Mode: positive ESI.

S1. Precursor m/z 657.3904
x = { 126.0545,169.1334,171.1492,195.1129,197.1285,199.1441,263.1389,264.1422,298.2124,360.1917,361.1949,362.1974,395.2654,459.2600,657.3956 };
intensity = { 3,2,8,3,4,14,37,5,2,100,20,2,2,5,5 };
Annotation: [M+H]+ of C34H52N6O7; probably CC(C)C(N)C(=O)NC(C(=O)NC(C(=O)N1CCCC1C(=O)N1CCCC1C(=O)NC(Cc1ccccc1)C(=O)O)C(C)C)C(C)C or a near isomer. Class: Polypeptides. Estimated probability 0.72. Retention 5.7 min.
Fragment ions: 171.1492: C9H19N2O+; 197.1285: C10H17N2O2+; 199.1441: C10H19N2O2+; 459.2600: C24H35N4O5+; 657.3956: precursor
Ranked candidates for C34H52N6O7 [M+H]+: CC(C)C(N)C(=O)NC(C(=O)NC(C(=O)N1CCCC1C(=O)N1CCCC1C(=O)NC(Cc1ccccc1)C(=O)O)C(C)C)C(C)C 72%; none of these 28%

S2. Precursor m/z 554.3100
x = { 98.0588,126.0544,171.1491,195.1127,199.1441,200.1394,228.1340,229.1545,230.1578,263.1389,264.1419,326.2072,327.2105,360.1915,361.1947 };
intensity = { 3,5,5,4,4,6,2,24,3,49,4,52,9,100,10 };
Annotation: Ion C26H44N5O8+, likely [M+H]+ of C26H43N5O8; structure open. This scan alone may not settle the call. Estimated probability 0.81. Retention 5.3 min.
Fragment ions: 126.0544: C6H8NO2+; 171.1491: C9H19N2O+; 195.1127: C10H15N2O2+; 200.1394: C9H18N3O2+; 229.1545: C11H21N2O3+
Ranked candidates for C26H43N5O8 [M+H]+: CCC(C)C(NC(=O)C1CCCN1C(=O)C1CCCN1C(=O)C(NC(=O)C(N)CC(=O)O)C(C)CC)C(=O)O (in silico) 7%; CCC(C)C(NC(=O)C(N)CC(=O)O)C(=O)N1CCCC1C(=O)N1CCCC1C(=O)NC(CC(C)C)C(=O)O (in silico) 3%; none of these 90%

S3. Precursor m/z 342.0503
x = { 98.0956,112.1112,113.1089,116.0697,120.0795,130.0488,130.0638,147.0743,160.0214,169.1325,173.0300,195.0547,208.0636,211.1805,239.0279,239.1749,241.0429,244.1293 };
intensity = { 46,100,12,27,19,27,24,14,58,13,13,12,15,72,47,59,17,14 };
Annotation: Best ion formula, uncertain: C16H12N3O4S+. This scan alone may not settle the call. Retention 5.5 min.

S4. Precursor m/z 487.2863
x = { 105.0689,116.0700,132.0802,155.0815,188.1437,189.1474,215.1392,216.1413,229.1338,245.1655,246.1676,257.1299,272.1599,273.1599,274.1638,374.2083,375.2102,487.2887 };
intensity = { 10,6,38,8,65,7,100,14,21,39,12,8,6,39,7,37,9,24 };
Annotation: Ion C26H39N4O5+, likely [M+H]+ of C26H38N4O5; structure open. Estimated probability 0.76. Retention 6.4 min.
Fragment ions: 105.0689: C8H9+; 116.0700: C5H10NO2+; 132.0802: C9H10N+; 155.0815: C7H11N2O2+; 188.1437: C13H18N+; 215.1392: C10H19N2O3+; 229.1338: C14H17N2O+; 245.1655: C15H21N2O+; 273.1599: C16H21N2O2+; 487.2887: precursor

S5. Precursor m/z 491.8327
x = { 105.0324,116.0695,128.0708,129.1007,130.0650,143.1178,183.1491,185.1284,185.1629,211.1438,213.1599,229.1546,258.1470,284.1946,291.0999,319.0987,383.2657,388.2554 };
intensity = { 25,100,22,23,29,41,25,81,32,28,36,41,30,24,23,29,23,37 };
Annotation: Small ions: 116.0695 C5H10NO2+. Retention 6.2 min.

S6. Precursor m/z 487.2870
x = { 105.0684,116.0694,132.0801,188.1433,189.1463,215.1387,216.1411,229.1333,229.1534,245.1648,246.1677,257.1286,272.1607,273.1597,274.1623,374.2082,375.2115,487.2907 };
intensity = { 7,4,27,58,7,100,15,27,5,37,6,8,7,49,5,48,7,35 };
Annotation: Ion C26H39N4O5+, likely [M+H]+ of C26H38N4O5; structure open. Estimated probability 0.77. Retention 6.4 min.
Fragment ions: 105.0684: C8H9+; 116.0694: C5H10NO2+; 132.0801: C9H10N+; 188.1433: C13H18N+; 215.1387: C10H19N2O3+; 229.1333: C14H17N2O+; 229.1534: C11H21N2O3+; 245.1648: C15H21N2O+; 273.1597: C16H21N2O2+; 487.2907: precursor

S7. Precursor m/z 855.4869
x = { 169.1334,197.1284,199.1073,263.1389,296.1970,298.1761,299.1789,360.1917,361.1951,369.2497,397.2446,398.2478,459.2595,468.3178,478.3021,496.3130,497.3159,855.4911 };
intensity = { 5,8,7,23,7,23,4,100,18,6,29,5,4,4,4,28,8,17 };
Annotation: Tentatively CC(C)C(NC(=O)C(NC(=O)C1CCCN1C(=O)C(N)C(C)O)C(C)C)C(=O)NC(C(=O)N1CCCC1C(=O)N1CCCC1C(=O)NC(Cc1ccccc1)C(=O)O)C(C)C or a related isomer (C43H66N8O10, [M+H]+). Class: Polypeptides. Estimated probability 0.62. Retention 5.9 min.
Fragment ions: 169.1334: C9H17N2O+; 197.1284: C10H17N2O2+; 199.1073: C9H15N2O3+; 855.4911: precursor
Ranked candidates for C43H66N8O10 [M+H]+: CC(C)C(NC(=O)C(NC(=O)C1CCCN1C(=O)C(N)C(C)O)C(C)C)C(=O)NC(C(=O)N1CCCC1C(=O)N1CCCC1C(=O)NC(Cc1ccccc1)C(=O)O)C(C)C 62%; none of these 38%

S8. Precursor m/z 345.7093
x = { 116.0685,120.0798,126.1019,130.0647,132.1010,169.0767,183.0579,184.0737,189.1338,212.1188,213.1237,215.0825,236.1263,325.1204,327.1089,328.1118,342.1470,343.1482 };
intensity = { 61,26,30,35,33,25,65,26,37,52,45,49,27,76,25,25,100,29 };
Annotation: Small ions: 116.0685 C5H10NO2+. Retention 6.1 min.

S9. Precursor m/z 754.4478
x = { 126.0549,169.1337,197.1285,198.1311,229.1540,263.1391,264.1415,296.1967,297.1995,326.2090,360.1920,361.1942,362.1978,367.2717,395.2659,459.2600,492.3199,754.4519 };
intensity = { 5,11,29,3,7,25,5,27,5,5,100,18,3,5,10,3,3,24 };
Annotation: Ion C39H60N7O8+, likely [M+H]+ of C39H59N7O8; structure open. Class: Polypeptides. Estimated probability 0.89. Retention 6.1 min.
Fragment ions: 126.0549: C6H8NO2+; 169.1337: C9H17N2O+; 197.1285: C10H17N2O2+; 229.1540: C11H21N2O3+; 754.4519: precursor
Ranked candidates for C39H59N7O8 [M+H]+: CC(C)C(N)C(=O)N1CCCC1C(=O)NC(C(=O)NC(C(=O)N1CCCC1C(=O)N1CCCC1C(=O)NC(Cc1ccccc1)C(=O)O)C(C)C)C(C)C (in silico) 12%; none of these 88%

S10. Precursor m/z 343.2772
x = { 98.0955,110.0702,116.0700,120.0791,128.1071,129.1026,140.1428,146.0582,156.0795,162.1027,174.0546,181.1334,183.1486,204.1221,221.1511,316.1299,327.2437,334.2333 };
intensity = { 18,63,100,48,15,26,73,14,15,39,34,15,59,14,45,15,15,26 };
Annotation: Ion C16H35N6O2+, likely [M+H]+ of C16H34N6O2; structure open. Estimated probability 0.71. Retention 4.9 min.
Fragment ions: 98.0955: C6H12N+; 110.0702: C5H8N3+; 116.0700: C5H10NO2+; 128.1071: C7H14NO+; 129.1026: C6H13N2O+; 140.1428: C9H18N+; 146.0582: C9H8NO+; 156.0795: C11H10N+; 162.1027: C9H12N3+; 174.0546: C10H8NO2+; 181.1334: C10H17N2O+; 183.1486: C10H19N2O+

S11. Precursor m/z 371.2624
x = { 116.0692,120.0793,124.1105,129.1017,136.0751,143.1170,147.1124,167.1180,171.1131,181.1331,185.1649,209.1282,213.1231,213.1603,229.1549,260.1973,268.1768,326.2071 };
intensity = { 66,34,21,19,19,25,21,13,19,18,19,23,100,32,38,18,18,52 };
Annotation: Best ion formula, uncertain: C23H35N2O2+. This scan alone may not settle the call. Estimated probability 0.60. Retention 5.9 min.
Fragment ions: 116.0692: C5H10NO2+; 124.1105: C8H14N+; 129.1017: C6H13N2O+; 136.0751: C8H10NO+; 143.1170: C7H15N2O+; 147.1124: C6H15N2O2+; 167.1180: C9H15N2O+; 171.1131: C8H15N2O2+; 181.1331: C10H17N2O+; 185.1649: C10H21N2O+; 209.1282: C11H17N2O2+; 229.1549: C16H21O+; 260.1973: C17H26NO+; 326.2071: C21H28NO2+ (loss of C2H7N)

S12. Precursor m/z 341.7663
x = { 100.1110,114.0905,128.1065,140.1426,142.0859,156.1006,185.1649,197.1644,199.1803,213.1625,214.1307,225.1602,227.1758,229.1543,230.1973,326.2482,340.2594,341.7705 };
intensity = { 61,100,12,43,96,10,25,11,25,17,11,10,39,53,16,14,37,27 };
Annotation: Small ions: 140.1426 C9H18N+, 100.1110 C6H14N+. Retention 5.2 min.

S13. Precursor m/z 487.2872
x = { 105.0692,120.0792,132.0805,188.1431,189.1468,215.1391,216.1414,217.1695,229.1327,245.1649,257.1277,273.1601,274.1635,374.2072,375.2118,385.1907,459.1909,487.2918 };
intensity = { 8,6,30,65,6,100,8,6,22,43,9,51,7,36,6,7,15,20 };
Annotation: Ion C26H39N4O5+, likely [M+H]+ of C26H38N4O5; structure open. Estimated probability 0.77. Retention 6.5 min.
Fragment ions: 105.0692: C8H9+; 132.0805: C9H10N+; 188.1431: C13H18N+; 215.1391: C10H19N2O3+; 217.1695: C14H21N2+; 229.1327: C14H17N2O+; 245.1649: C15H21N2O+; 257.1277: C15H17N2O2+; 273.1601: C16H21N2O2+; 487.2918: precursor

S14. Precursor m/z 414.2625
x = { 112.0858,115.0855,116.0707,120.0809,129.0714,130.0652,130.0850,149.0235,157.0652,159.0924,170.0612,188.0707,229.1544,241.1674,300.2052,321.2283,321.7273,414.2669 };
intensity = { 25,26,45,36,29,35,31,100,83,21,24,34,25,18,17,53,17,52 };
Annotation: Small ions: 116.0707 C5H10NO2+, 115.0855 C5H11N2O+. Retention 6.0 min.

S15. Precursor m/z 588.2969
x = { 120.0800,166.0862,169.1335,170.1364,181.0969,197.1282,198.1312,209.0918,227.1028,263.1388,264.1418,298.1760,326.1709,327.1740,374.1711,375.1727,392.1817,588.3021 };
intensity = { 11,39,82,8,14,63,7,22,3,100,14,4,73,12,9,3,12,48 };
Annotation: [M+H]+ of C29H41N5O8; probably CC(C)C(NC(=O)C1CCCN1)C(=O)NC(CCC(=O)O)C(=O)N1CCCC1C(=O)NC(Cc1ccccc1)C(=O)O or a near isomer. Estimated probability 0.80. Retention 4.9 min.
Fragment ions: 166.0862: C9H12NO2+; 169.1335: C9H17N2O+; 181.0969: C9H13N2O2+; 197.1282: C10H17N2O2+; 209.0918: C10H13N2O3+; 374.1711: C19H24N3O5+; 588.3021: precursor
Ranked candidates for C29H41N5O8 [M+H]+: CC(C)C(NC(=O)C1CCCN1)C(=O)NC(CCC(=O)O)C(=O)N1CCCC1C(=O)NC(Cc1ccccc1)C(=O)O 80%; none of these 20%

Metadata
Source: Photorhabdus or Xenorhabdus
MS platform: impact
Preparation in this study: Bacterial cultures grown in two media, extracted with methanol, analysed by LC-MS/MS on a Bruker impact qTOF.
This injection: method: Bruker impact qTOF LC-MS/MS; material: bacterial culture extract; extract: methanol
Data set: PhotoXeno Thai screen
MassIVE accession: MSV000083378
